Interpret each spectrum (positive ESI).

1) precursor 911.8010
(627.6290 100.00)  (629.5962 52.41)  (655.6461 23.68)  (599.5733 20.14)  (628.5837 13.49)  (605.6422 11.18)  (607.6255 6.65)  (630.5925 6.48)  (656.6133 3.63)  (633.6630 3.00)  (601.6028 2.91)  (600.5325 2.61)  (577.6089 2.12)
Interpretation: Ion C57H108NaO6+, likely [M+Na]+ of C57H108O6; structure open. A better scan would help confirm this. Eluted at 1739 s.
Peaks:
  627.6290 C40H83O4+

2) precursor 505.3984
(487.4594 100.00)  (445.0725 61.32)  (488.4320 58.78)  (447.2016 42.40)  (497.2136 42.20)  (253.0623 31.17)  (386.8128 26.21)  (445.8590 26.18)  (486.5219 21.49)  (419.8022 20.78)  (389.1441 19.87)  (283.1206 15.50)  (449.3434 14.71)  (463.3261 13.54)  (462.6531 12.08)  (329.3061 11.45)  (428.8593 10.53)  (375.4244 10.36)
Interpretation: Tentative composition C30H53N2O4+. A better scan would help confirm this. Much of the strong signal is not assigned to this ion. Eluted at 1793 s.

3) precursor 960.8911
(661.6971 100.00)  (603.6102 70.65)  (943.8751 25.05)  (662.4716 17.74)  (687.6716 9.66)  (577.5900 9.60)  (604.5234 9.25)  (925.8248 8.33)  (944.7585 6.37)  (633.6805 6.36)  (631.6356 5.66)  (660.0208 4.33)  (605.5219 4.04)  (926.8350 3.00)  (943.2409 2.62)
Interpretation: Tentative composition C61H118NO6+. A better scan would help confirm this. Eluted at 1763 s.

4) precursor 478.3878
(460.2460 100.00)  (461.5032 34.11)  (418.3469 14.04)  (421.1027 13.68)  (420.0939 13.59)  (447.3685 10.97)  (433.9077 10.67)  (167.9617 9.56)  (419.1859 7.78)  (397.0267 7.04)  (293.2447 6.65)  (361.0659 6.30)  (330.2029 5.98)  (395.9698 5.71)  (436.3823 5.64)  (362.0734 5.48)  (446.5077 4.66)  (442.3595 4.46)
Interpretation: Tentative composition C29H52NO4+. A better scan would help confirm this. Much of the strong signal is not assigned to this ion. Eluted at 1811 s.

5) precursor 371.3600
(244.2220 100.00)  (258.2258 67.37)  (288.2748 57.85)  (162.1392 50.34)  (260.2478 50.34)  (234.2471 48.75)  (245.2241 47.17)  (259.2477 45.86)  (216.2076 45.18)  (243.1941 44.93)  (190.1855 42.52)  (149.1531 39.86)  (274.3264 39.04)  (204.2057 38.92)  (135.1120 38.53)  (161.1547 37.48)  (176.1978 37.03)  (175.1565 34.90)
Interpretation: By mass alone: 135.1120 C5H15N2O2+. Formula: undetermined. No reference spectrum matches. Eluted at 1742 s.

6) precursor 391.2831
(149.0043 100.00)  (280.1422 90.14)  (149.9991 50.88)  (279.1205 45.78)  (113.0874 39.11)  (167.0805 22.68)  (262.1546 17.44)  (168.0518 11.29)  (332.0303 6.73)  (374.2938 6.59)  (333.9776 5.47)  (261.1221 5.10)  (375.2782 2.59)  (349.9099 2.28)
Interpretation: Tentative composition C24H39O4+. A better scan would help confirm this. Much of the strong signal is not assigned to this ion. Eluted at 1789 s.

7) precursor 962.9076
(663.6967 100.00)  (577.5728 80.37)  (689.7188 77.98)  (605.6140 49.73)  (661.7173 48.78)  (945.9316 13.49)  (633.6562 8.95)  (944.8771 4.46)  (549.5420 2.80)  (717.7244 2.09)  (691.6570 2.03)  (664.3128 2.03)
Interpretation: Tentative composition C61H120NO6+. Eluted at 1796 s.

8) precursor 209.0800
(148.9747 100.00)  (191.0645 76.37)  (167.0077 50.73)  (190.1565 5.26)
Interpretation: Tentative composition C11H13O4+. Much of the strong signal is not assigned to this ion. Eluted at 1747 s.

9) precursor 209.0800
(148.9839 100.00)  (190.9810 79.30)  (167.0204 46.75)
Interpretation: Tentative composition C11H13O4+. Much of the strong signal is not assigned to this ion. Eluted at 1786 s.

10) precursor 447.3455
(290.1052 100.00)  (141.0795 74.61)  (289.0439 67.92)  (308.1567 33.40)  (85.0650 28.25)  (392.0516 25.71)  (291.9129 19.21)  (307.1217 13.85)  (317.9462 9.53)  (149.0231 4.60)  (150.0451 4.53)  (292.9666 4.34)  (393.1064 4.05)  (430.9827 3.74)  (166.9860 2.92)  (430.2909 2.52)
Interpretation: Tentative composition C28H47O4+. Much of the strong signal is not assigned to this ion. Eluted at 1812 s.

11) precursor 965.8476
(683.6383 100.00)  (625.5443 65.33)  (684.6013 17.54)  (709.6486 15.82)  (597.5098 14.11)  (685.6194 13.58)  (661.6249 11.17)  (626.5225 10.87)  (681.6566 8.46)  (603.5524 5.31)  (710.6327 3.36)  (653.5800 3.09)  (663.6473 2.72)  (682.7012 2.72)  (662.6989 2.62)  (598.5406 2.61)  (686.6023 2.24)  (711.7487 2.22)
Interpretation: The ion is C61H114NaO6+. A better scan would help confirm this. Eluted at 1768 s.

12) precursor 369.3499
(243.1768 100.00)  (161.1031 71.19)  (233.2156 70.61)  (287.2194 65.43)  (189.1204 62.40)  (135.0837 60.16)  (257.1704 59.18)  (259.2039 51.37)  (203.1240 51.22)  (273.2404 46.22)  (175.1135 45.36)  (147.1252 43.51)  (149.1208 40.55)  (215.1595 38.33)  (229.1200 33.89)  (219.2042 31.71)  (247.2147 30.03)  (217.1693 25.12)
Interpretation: The ion is C27H45+. A better scan would help confirm this. Much of the strong signal is not assigned to this ion. Eluted at 1742 s.

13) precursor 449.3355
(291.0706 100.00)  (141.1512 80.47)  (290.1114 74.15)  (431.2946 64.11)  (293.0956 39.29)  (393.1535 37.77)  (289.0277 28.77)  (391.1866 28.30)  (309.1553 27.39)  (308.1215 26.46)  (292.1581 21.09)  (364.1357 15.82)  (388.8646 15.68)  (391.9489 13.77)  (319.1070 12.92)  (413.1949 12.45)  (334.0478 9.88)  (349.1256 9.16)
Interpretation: Tentative composition C26H45N2O4+. A better scan would help confirm this. Much of the strong signal is not assigned to this ion. Eluted at 1821 s.

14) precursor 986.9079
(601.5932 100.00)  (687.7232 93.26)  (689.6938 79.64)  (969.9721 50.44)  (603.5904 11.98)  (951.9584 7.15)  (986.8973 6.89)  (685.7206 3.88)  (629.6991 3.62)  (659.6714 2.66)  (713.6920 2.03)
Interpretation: Tentative composition C63H120NO6+. Eluted at 1767 s.
Peaks:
  601.5932 C41H77O2+

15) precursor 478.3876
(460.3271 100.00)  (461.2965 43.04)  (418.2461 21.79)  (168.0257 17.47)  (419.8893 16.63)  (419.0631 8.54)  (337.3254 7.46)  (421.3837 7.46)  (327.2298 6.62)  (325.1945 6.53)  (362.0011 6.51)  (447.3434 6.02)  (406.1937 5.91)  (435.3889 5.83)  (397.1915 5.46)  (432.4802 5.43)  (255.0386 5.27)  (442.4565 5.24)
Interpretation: Tentative composition C29H52NO4+. A better scan would help confirm this. Much of the strong signal is not assigned to this ion. Eluted at 1753 s.

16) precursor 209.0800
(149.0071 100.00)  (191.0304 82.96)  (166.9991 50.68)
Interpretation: Tentative composition C11H13O4+. A better scan would help confirm this. Much of the strong signal is not assigned to this ion. Eluted at 1845 s.

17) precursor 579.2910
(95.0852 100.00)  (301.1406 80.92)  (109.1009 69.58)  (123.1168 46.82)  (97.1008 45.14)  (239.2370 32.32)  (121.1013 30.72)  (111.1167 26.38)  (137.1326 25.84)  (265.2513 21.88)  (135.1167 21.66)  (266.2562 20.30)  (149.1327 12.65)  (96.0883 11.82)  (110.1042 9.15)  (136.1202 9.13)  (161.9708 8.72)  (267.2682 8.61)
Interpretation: Tentative composition C32H44NaO8+. A better scan would help confirm this. Eluted at 1812 s.
Peaks:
  95.0852 C7H11+
  97.1008 C7H13+
  109.1009 C8H13+
  111.1167 C8H15+
  121.1013 C9H13+
  123.1168 C9H15+
  135.1167 C10H15+
  137.1326 C10H17+
  149.1327 C11H17+
  239.2370 C16H31O+
  265.2513 C18H33O+
  267.2682 C18H35O+
  301.1406 C16H22NaO4+

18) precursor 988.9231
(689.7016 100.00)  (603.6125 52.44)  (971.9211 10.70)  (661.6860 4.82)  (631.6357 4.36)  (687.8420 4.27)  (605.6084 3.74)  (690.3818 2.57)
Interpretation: The ion is C63H122NO6+. A better scan would help confirm this. Eluted at 1792 s.
Peaks:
  631.6357 C43H83O2+
  661.6860 C45H89O2+
  971.9211 C63H121NO5+•

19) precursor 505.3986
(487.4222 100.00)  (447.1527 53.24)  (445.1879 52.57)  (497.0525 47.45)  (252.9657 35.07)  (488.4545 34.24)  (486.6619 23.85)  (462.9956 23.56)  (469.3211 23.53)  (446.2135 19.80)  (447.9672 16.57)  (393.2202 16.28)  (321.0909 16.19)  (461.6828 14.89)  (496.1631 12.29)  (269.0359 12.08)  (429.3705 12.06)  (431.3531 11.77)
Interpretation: Tentative composition C30H53N2O4+. A better scan would help confirm this. Much of the strong signal is not assigned to this ion. Eluted at 1759 s.

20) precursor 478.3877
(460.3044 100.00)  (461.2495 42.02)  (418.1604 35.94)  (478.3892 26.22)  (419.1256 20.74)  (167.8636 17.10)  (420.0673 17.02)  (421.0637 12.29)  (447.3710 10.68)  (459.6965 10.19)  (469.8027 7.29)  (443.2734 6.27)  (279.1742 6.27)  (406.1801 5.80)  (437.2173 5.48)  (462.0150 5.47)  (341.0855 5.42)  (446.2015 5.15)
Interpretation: Tentative composition C29H52NO4+. A better scan would help confirm this. Much of the strong signal is not assigned to this ion. Eluted at 1783 s.

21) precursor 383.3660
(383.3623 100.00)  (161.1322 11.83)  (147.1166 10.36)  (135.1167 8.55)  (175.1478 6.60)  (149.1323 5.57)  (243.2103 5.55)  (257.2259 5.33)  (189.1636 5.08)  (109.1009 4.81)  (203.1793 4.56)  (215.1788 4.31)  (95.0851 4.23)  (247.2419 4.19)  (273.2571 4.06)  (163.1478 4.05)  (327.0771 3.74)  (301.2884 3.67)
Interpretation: Formula candidates: C28H47+, score 0.86. Under C28H47+: assigned ions: 301.2884 C22H37+, 273.2571 C20H33+, 257.2259 C19H29+, 247.2419 C18H31+, 243.2103 C18H27+, 215.1788 C16H23+, 203.1793 C15H23+, 189.1636 C14H21+, 175.1478 C13H19+, 163.1478 C12H19+, 161.1322 C12H17+, 149.1323 C11H17+, 147.1166 C11H15+, 135.1167 C10H15+, 109.1009 C8H13+, 95.0851 C7H11+. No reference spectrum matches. Eluted at 1750 s.

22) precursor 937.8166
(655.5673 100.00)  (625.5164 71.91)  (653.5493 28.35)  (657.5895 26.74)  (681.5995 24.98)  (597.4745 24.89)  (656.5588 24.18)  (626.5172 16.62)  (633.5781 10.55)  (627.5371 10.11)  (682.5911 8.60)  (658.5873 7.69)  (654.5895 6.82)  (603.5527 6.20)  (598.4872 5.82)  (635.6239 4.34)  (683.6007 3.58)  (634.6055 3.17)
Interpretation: Ion C59H110NaO6+, likely [M+Na]+ of C59H110O6; structure open. A better scan would help confirm this. Eluted at 1745 s.
Peaks:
  603.5527 C36H75O6+
  625.5164 C39H70NaO4+
  653.5493 C41H74NaO4+
  655.5673 C43H75O4+

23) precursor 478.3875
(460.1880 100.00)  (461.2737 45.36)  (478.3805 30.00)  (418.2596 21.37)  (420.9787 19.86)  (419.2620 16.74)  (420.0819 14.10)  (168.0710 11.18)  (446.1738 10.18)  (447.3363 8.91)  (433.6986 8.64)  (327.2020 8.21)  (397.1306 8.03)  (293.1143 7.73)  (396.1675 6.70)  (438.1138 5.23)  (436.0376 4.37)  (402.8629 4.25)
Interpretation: Tentative composition C29H52NO4+. A better scan would help confirm this. Much of the strong signal is not assigned to this ion. Eluted at 1841 s.

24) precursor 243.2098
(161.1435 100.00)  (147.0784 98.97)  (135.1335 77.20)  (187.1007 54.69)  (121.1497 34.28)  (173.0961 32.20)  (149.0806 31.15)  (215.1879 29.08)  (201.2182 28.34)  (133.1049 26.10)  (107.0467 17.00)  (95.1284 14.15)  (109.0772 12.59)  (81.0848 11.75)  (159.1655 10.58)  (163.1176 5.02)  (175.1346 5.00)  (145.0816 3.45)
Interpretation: The ion is C18H27+. A better scan would help confirm this. Much of the strong signal is not assigned to this ion. Eluted at 1737 s.

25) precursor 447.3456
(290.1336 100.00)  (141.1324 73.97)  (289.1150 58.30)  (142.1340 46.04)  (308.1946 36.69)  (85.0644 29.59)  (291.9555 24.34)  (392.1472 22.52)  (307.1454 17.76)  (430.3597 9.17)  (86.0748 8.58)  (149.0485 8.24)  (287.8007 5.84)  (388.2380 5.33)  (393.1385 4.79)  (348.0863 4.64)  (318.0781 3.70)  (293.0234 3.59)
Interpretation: Tentative composition C28H47O4+. Much of the strong signal is not assigned to this ion. Eluted at 1782 s.

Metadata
Species: Homo sapiens
Mass spectrometer: LTQ Velos ETD
Run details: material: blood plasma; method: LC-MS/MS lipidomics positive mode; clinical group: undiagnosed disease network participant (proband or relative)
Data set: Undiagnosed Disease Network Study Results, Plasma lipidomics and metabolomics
